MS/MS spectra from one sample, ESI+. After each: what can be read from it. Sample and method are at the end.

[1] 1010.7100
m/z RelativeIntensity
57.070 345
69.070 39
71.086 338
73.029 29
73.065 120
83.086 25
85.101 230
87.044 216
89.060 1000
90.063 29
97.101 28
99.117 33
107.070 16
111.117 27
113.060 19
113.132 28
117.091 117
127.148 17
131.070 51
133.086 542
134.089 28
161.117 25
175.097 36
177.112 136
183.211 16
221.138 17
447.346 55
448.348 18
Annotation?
Small ions: 89.060 C4H9O2+, 87.044 C4H7O2+, 85.101 C6H13+, 73.065 C4H9O+, 71.086 C5H11+, 57.070 C4H9+. Possible markers: 89.060 (polyethylene glycol unit). Elutes at 274 s.

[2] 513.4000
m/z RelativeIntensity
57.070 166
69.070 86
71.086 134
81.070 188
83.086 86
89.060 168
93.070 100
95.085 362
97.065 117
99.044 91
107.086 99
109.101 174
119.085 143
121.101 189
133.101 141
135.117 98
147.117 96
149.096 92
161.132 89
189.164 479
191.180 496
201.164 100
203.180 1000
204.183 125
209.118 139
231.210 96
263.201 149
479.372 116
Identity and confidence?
Small ions: 161.132 C12H17+, 147.117 C11H15+, 135.117 C10H15+, 133.101 C10H13+, 119.085 C9H11+, 109.101 C8H13+, 107.086 C8H11+, 95.085 C7H11+, 93.070 C7H9+, 89.060 C4H9O2+, 83.086 C6H11+, 81.070 C6H9+, 71.086 C5H11+, 69.070 C5H9+, 57.070 C4H9+. Possible markers: 89.060 (polyethylene glycol unit). Ranked ion formulas (unconfirmed): C27H53N4O5+ (score 0.11, explains 100%). Elutes at 332 s.

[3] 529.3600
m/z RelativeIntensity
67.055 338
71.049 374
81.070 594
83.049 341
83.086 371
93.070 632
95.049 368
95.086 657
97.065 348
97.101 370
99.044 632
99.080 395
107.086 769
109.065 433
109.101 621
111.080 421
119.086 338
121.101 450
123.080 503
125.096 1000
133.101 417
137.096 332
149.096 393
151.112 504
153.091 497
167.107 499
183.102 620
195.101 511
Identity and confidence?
Small ions: 133.101 C10H13+, 119.086 C9H11+, 109.101 C8H13+, 107.086 C8H11+, 97.101 C7H13+, 95.086 C7H11+, 93.070 C7H9+, 83.086 C6H11+, 81.070 C6H9+, 71.049 C4H7O+, 67.055 C5H7+. Ranked ion formulas (unconfirmed): C26H49N4O7+ (score 0.09, explains 100%). Elutes at 238 s.

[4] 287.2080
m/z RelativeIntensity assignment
60.056 319
70.065 268 C4H8N+
71.049 78 C4H7O+
90.976 91
95.049 126 C6H7O+
97.065 91 C6H9O+
99.044 229 C5H7O2+
109.065 211 C7H9O+
114.091 75 C6H12NO+
114.103 83 C5H12N3+
125.059 195 C7H9O2+
130.097 117 C5H12N3O+
130.123 85 C7H16NO+
153.091 76 C9H13O2+
158.093 86 C6H12N3O2+
171.033 73
182.154 561 C11H20NO+
183.157 79
184.170 264 C11H22NO+
185.048 275
203.059 112
215.059 124
228.160 117 C12H22NO3+ (CH5N3 lost)
235.097 190
241.074 411
253.108 107
259.087 83
287.207 1000 precursor
Which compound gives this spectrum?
Tentative composition C13H27N4O3+. This scan alone may not settle the call. Elutes at 73 s.

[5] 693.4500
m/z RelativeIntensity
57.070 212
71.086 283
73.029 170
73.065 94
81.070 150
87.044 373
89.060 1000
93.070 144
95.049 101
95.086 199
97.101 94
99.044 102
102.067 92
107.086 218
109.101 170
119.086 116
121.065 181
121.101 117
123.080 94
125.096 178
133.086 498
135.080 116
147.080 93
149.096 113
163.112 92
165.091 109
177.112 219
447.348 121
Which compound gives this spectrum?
Small ions: 119.086 C9H11+, 109.101 C8H13+, 107.086 C8H11+, 97.101 C7H13+, 95.086 C7H11+, 93.070 C7H9+, 89.060 C4H9O2+, 87.044 C4H7O2+, 81.070 C6H9+, 73.029 C3H5O2+, 71.086 C5H11+, 57.070 C4H9+. Possible markers: 89.060 (polyethylene glycol unit). Ranked ion formulas (unconfirmed): C39H66O8P+ (score 0.28, explains 100%). Elutes at 248 s.

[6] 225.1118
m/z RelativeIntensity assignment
71.049 305 C4H7O+
73.029 254 C3H5O2+
90.977 788
93.070 324 C7H9+
95.085 388 C7H11+
99.044 393 C5H7O2+
107.086 362 C8H11+
109.101 1000 C8H13+
113.964 157
121.101 156
123.080 582
125.096 374
127.112 259 C8H15O+ (C4H2O3 lost)
128.951 468
146.962 156
149.060 862 C9H9O2+ (C3H8O2 lost)
151.112 676 C10H15O+ (C2H2O3 lost)
155.070 271 C8H11O3+ (C4H6O lost)
163.112 246 C11H15O+ (CH2O3 lost)
163.940 936
181.050 395 C9H9O4+ (C3H8 lost)
181.951 675
184.970 257
186.956 365
191.144 223
203.938 287
208.944 369
209.154 507
Best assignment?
Tentative composition C12H17O4+. Elutes at 519 s.

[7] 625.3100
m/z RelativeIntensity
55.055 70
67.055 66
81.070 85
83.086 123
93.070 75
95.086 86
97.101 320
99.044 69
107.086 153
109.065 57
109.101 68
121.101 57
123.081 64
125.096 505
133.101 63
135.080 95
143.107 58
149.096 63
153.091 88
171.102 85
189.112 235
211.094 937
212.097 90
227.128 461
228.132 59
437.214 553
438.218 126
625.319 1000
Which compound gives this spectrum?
Small ions: 171.102 C9H15O3+, 133.101 C10H13+, 109.101 C8H13+, 107.086 C8H11+, 97.101 C7H13+, 95.086 C7H11+, 93.070 C7H9+, 83.086 C6H11+, 81.070 C6H9+, 67.055 C5H7+, 55.055 C4H7+. Elutes at 218 s.

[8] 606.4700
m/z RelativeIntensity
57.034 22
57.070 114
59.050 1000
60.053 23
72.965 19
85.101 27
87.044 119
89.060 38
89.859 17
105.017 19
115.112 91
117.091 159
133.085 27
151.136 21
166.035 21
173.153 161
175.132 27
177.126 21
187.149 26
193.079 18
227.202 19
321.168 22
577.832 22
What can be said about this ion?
Small ions: 87.044 C4H7O2+, 59.050 C3H7O+, 57.070 C4H9+. Ranked ion formulas (unconfirmed): C36H64NO6+ (score 0.19, explains 82%). Elutes at 360 s.

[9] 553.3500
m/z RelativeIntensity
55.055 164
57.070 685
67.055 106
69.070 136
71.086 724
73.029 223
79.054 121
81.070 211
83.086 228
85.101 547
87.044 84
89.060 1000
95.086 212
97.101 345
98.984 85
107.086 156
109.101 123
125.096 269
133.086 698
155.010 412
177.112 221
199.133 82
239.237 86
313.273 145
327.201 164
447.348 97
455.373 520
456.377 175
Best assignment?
Mass differences fit H3PO4 to 455.373. Ranked ion formulas (unconfirmed): C27H54O9P+ (score 0.51, explains 96%). The first would be C27H53O9P as [M+H]+. If C27H54O9P+: main product ions: 455.373 C27H51O5+, 313.273 C19H37O3+, 239.237 C16H31O+, 199.133 C11H19O3+, 177.112 C8H17O4+, 155.010 C3H8O5P+, 133.086 C6H13O3+, 109.101 C8H13+, 107.086 C8H11+, 98.984 H4O4P+, 97.101 C7H13+, 95.086 C7H11+, 89.060 C4H9O2+, 87.044 C4H7O2+, 85.101 C6H13+, 83.086 C6H11+, 81.070 C6H9+, 79.054 C6H7+, 73.029 C3H5O2+, 71.086 C5H11+, 69.070 C5H9+, 67.055 C5H7+, 57.070 C4H9+, 55.055 C4H7+. Elutes at 299 s.

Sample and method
Organism: Homo sapiens
Mass spectrometer: Q Exactive
Time: day 5
Method: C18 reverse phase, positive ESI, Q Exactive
Extract: ethanol-water (9:1)
Material: arm skin swab
Repository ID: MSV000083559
